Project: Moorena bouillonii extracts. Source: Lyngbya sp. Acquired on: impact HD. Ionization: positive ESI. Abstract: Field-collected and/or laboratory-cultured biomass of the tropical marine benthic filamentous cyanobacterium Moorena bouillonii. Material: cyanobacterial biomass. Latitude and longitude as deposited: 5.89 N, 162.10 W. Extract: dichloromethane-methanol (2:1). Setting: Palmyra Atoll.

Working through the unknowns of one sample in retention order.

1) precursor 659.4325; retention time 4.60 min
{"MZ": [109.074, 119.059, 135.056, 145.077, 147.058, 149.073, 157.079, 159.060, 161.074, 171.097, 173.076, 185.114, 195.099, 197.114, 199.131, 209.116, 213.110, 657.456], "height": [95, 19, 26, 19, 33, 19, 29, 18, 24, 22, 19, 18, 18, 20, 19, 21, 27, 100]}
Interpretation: Ion formula probably C42H59O6+. Another ion of the same compound would help confirm this. Much of the strong signal is not assigned to this ion.

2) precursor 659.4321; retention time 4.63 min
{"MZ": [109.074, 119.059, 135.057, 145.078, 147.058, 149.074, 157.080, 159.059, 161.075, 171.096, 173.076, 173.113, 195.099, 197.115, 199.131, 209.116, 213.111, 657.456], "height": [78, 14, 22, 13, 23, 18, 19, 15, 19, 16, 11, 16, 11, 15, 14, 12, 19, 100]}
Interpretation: Ion formula probably C42H59O6+. Another ion of the same compound would help confirm this. Much of the strong signal is not assigned to this ion.

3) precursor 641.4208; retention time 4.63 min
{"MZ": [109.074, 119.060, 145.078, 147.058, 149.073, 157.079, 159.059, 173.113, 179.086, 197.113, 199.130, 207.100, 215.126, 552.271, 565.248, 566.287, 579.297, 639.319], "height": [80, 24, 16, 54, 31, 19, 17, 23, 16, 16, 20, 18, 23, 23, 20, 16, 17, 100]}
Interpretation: Fragments with one fitting formula: 119.060 C7H7N2+. No formula scored well. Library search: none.

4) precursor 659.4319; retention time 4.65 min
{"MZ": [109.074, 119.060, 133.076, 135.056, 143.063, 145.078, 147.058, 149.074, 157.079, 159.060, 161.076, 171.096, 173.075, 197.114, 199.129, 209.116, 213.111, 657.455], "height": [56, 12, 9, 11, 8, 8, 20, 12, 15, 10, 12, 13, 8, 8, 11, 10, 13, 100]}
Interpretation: Ion formula probably C42H59O6+. Another ion of the same compound would help confirm this. Much of the strong signal is not assigned to this ion.

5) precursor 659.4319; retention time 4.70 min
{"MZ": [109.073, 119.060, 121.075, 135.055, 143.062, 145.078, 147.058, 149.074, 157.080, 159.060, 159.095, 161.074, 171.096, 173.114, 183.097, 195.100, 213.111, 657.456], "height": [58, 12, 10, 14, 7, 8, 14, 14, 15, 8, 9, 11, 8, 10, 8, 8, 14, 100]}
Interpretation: Ion formula probably C42H59O6+. Another ion of the same compound would help confirm this. Much of the strong signal is not assigned to this ion.

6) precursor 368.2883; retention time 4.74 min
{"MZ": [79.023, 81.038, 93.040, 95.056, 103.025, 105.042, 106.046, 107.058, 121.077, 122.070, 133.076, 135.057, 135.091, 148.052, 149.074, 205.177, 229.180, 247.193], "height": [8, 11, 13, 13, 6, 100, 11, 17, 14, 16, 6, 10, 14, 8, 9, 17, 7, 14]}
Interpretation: Fragments with one fitting formula: 135.091 C8H11N2+, 133.076 C8H9N2+. No formula scored well. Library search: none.

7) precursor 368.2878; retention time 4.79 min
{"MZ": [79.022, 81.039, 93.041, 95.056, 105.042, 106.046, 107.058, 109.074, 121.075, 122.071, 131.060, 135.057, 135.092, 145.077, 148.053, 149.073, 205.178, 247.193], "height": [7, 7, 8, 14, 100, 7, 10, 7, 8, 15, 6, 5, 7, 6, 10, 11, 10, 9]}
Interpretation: Fragments with one fitting formula: 135.092 C8H11N2+, 131.060 C8H7N2+, 122.071 C6H8N3+. No formula scored well. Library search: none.

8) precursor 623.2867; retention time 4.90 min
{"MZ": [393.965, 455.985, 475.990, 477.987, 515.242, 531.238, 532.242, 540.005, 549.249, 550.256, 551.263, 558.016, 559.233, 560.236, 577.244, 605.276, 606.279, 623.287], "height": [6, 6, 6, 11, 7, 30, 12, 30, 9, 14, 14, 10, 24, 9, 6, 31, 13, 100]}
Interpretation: Neutral losses: H2O to 605.276, C2H6O to 577.244. No formula scored well. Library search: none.

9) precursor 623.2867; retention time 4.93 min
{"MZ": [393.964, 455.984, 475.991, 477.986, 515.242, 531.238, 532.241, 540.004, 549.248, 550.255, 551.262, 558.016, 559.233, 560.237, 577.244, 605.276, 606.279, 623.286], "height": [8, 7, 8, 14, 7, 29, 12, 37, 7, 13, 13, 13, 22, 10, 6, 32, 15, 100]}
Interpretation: Neutral losses: H2O to 605.276, C2H6O to 577.244. No formula scored well. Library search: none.

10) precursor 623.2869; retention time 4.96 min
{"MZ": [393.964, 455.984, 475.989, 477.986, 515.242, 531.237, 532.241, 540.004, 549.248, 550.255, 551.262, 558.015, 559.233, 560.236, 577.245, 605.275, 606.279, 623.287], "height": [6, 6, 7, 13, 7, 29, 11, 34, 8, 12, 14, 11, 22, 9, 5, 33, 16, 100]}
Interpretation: Neutral losses: H2O to 605.275, C2H6O to 577.245. No formula scored well. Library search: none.

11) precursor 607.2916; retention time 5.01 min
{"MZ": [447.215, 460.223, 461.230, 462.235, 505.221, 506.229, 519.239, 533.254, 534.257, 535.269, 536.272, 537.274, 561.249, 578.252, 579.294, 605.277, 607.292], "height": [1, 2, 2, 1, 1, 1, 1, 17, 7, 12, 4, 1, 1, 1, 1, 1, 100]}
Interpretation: Ion formula probably C36H39N4O5+. Another ion of the same compound would help confirm this.
Peak formulas, by exact mass: 460.223 C27H30N3O4+ | 461.230 C27H31N3O4+• | 519.239 C32H31N4O3+ | 533.254 C33H33N4O3+ | 535.269 C33H35N4O3+ | 607.292 C36H39N4O5+ precursor

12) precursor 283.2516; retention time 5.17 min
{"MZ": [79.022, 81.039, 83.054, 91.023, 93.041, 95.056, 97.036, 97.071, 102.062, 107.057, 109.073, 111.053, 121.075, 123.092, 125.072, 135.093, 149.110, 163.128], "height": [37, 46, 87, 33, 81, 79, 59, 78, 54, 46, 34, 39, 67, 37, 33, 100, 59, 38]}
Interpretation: No formula scored well. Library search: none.

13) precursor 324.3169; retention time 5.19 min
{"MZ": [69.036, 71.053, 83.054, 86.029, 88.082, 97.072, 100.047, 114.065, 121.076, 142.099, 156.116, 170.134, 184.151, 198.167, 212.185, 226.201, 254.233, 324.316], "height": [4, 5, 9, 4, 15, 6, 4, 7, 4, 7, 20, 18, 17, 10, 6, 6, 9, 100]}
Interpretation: Fragments with one fitting formula: 121.076 C7H9N2+. No formula scored well. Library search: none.

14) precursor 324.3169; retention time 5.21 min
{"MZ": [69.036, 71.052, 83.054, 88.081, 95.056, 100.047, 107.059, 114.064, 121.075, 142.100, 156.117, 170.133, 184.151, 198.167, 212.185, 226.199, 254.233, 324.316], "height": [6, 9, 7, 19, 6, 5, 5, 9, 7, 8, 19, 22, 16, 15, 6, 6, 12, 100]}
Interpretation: No formula scored well. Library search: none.

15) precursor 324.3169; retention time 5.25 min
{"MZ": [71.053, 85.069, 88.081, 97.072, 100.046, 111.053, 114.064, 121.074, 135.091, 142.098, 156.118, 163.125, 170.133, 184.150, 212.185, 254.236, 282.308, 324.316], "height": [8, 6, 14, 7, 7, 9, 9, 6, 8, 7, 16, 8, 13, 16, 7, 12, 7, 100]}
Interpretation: No formula scored well. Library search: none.

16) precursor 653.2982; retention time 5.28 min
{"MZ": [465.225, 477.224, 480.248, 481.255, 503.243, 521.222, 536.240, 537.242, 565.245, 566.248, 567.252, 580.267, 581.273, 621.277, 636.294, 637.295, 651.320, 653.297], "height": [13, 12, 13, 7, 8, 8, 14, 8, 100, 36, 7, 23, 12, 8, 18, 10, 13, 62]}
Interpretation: Ion formula probably C37H41N4O7+. This scan alone may not settle the call.
Peak formulas, by exact mass: 465.225 C26H31N3O5+• | 477.224 C27H31N3O5+• | 480.248 C27H34N3O5+ | 521.222 C36H29N2O2+ | 536.240 C29H34N3O7+ | 565.245 C33H33N4O5+ | 636.294 C37H40N4O6+• | 653.297 C37H41N4O7+ precursor
Chance of each structure for C37H40N4O7 [M+H]+: Haplophytine, COc1c(C23CCN(C)C4(CCC(=O)N4c4c(O)cccc42)C3=O)cc2c(c1OC)N(C)C1C=CC34CCCN5CCC21C53OC(=O)C4: 0.14 | not listed: 0.86

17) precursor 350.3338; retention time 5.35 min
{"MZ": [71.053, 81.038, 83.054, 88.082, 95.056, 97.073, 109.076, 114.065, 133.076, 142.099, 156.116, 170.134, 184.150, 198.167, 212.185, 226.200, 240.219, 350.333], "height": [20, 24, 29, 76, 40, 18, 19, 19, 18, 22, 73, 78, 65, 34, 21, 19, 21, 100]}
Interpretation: Fragments with one fitting formula: 133.076 C8H9N2+, 109.076 C6H9N2+. No formula scored well. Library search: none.

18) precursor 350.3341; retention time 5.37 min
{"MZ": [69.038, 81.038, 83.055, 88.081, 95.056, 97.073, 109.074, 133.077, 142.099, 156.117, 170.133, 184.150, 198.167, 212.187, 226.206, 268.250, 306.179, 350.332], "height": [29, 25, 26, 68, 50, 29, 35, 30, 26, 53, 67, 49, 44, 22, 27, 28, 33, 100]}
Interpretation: Fragments with one fitting formula: 133.077 C8H9N2+. No formula scored well. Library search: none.

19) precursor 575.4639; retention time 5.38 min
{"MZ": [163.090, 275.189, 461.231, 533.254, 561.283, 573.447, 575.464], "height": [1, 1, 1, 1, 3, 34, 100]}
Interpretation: Ranked ion formulas (unconfirmed): C31H63N2O7+, score 0.16. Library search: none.

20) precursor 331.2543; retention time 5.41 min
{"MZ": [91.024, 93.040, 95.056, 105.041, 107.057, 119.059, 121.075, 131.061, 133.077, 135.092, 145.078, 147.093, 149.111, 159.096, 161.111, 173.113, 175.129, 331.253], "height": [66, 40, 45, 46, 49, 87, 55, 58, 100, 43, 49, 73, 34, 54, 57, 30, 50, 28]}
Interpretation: Fragments with one fitting formula: 131.061 C8H7N2+. No formula scored well. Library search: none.

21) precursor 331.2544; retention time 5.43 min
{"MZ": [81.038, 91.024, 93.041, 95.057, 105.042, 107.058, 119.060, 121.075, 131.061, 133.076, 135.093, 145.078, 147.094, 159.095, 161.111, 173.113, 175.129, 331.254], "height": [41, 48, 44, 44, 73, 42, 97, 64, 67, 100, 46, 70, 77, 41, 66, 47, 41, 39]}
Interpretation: Fragments with one fitting formula: 121.075 C7H9N2+. No formula scored well. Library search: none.

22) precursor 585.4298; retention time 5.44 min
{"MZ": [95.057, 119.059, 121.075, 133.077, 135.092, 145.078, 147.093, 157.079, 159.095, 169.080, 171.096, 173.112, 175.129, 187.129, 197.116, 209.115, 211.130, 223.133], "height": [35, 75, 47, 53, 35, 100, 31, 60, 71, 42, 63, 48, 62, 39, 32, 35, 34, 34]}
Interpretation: Fragments with one fitting formula: 135.092 C8H11N2+. No formula scored well. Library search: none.

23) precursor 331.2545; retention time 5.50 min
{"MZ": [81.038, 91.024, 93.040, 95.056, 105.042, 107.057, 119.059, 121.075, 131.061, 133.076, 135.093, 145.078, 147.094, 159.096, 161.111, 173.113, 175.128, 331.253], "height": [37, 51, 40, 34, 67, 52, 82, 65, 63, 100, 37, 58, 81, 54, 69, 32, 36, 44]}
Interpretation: Fragments with one fitting formula: 131.061 C8H7N2+. No formula scored well. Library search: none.

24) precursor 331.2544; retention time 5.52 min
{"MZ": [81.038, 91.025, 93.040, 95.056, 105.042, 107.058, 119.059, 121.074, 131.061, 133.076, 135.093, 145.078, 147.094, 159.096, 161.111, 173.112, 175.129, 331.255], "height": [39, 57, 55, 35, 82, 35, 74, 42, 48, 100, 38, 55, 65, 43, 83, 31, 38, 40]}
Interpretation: Fragments with one fitting formula: 131.061 C8H7N2+. No formula scored well. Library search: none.

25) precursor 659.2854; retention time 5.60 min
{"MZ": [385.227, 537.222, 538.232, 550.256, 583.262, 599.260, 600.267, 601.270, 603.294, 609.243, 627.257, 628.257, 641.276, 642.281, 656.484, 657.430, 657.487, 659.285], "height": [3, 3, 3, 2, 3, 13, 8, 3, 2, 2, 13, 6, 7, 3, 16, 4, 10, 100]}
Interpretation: Ion formula probably C36H44NaO10+. This scan alone may not settle the call.
